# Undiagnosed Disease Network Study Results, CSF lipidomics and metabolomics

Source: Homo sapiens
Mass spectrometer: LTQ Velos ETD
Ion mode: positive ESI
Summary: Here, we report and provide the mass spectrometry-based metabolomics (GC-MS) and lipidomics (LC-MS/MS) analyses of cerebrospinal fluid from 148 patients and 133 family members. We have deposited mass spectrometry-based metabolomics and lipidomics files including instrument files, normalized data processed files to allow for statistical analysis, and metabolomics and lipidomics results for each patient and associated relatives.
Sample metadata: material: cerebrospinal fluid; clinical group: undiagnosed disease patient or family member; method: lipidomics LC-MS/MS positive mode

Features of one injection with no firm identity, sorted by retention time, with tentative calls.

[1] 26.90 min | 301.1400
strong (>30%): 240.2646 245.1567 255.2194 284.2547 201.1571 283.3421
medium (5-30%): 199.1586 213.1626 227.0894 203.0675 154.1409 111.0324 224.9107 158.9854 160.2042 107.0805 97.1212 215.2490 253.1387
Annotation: The ion is C16H22NaO4+. Another ion of the same compound would help confirm this.

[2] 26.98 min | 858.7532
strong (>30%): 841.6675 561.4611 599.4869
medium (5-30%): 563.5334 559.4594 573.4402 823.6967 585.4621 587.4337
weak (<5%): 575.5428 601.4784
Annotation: The ion is C54H100NO6+. This scan alone may not settle the call. Much of the strong signal is not assigned to this ion.

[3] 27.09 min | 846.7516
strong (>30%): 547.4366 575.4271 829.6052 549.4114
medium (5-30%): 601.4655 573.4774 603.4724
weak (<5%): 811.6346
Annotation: Ion formula probably C53H100NO6+.
